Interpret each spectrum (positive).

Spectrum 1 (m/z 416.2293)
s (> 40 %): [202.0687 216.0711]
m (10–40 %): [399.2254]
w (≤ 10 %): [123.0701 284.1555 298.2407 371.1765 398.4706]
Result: Ion C20H34NO8+, likely [M+H]+ of C20H33NO8; structure open. A better scan would help confirm this. Confidence 0.89. Retention time: 2.4 min.
Assigned peaks: 399.2254 C20H33NO7+•; 298.2407 C17H32NO3+; 216.0711 C5H14NO8+

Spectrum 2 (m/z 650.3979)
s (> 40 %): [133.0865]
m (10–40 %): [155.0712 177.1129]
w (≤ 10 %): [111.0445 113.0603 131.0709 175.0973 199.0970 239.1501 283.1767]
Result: By mass alone: 155.0712 C8H11O3+. Ranked ion formulas (unconfirmed): C28H60NO15+ 0.13. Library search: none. Retention time: 2.5 min.

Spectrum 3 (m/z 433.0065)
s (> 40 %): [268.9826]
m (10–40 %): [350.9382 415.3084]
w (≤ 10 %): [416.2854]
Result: Likely salt cluster ion: C10H15O10Na6+. A better scan would help confirm this. Confidence 0.85. Retention time: 2.6 min.

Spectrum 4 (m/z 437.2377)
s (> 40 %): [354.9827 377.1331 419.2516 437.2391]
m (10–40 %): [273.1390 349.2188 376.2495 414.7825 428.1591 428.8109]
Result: Best ion formula, uncertain: C18H38NaO10+. This ion alone may not settle the call. Much of the strong signal is not assigned to this ion. Retention time: 2.6 min.

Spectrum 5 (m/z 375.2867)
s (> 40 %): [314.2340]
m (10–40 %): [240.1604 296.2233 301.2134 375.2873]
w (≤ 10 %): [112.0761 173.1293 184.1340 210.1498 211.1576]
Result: Best ion formula, uncertain: C19H39N2O5+. This ion alone may not settle the call. Confidence 0.58. Retention time: 3.0 min.
Assigned peaks: 375.2873 C19H39N2O5+ precursor; 314.2340 C17H32NO4+ (C2H7NO lost); 301.2134 C15H29N2O4+ (C4H10O lost); 296.2233 C17H30NO3+ (C2H9NO2 lost); 184.1340 C10H18NO2+; 173.1293 C8H17N2O2+; 112.0761 C6H10NO+

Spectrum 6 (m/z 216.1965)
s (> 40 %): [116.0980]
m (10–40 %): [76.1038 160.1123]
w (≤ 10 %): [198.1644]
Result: The ion is C12H26NO2+. Much of the strong signal is not assigned to this ion. Retention time: 3.1 min.

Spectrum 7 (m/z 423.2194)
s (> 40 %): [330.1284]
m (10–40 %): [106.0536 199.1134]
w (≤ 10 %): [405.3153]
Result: Ranked ion formulas (unconfirmed): C27H27N4O+ 0.22. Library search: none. Retention time: 3.2 min.

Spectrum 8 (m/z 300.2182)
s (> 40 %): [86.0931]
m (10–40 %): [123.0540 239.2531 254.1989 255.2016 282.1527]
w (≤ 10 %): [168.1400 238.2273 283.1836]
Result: Best ion formula, uncertain: C16H30NO4+. A better scan would help confirm this. Much of the strong signal is not assigned to this ion. Retention time: 3.4 min.

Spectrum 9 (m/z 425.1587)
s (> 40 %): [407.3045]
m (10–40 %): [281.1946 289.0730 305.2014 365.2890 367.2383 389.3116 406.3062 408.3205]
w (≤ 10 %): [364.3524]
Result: Best ion formula, uncertain: C22H26NaO7+. Much of the strong signal is not assigned to this ion. Retention time: 3.5 min.

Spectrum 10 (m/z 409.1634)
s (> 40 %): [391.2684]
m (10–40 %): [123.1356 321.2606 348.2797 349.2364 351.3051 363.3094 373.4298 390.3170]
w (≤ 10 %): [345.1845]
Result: Best ion formula, uncertain: C22H26NaO6+. Retention time: 3.5 min.

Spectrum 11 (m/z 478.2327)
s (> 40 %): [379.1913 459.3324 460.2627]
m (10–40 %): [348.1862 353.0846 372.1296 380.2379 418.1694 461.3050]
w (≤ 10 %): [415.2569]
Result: The ion is C25H33N3NaO5+. This ion alone may not settle the call. Retention time: 3.5 min.

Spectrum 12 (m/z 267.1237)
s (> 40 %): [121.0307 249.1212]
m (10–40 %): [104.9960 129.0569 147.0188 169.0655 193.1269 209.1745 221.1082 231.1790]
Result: Best ion formula, uncertain: C14H19O5+. A better scan would help confirm this. Much of the strong signal is not assigned to this ion. Retention time: 3.6 min.

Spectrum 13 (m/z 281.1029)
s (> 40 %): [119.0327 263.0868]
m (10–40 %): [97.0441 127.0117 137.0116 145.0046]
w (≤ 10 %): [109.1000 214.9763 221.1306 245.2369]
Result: The ion is C14H17O6+. A better scan would help confirm this. Much of the strong signal is not assigned to this ion. Retention time: 3.6 min.

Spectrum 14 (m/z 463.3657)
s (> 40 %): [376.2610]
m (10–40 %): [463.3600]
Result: Ranked ion formulas (unconfirmed): C26H47N4O3+ 0.08. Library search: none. Retention time: 3.9 min.

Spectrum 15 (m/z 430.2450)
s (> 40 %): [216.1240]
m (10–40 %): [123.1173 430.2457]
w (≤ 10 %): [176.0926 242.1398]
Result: Tentatively COC(=O)CCC(=O)OCCN1C(C)(C)CC(OC(=O)CCC(=O)OC)CC1(C)C (C21H35NO8, [M+H]+). Confidence 0.69. Retention time: 3.9 min.
Assigned peaks: 430.2457 C21H36NO8+ precursor; 242.1398 C12H20NO4+; 216.1240 C10H18NO4+; 176.0926 C7H14NO4+; 123.1173 C9H15+
Ranked candidates for C21H35NO8 [M+H]+: COC(=O)CCC(=O)OCCN1C(C)(C)CC(OC(=O)CCC(=O)OC)CC1(C)C 69%; CC1(C)CC(OC(=O)CCCC(=O)O)CC(C)(C)N1CCOC(=O)CCCC(=O)O (in silico) 3%; other 28%

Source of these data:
Source: Homo sapiens
MS platform: LTQ Orbitrap Velos
Preparation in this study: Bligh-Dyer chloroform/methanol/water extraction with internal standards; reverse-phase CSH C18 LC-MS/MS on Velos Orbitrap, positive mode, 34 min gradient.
Material: cells
Time: 24 h
Strain: HEK293T-ACE2
Treatment: mock infection
Project: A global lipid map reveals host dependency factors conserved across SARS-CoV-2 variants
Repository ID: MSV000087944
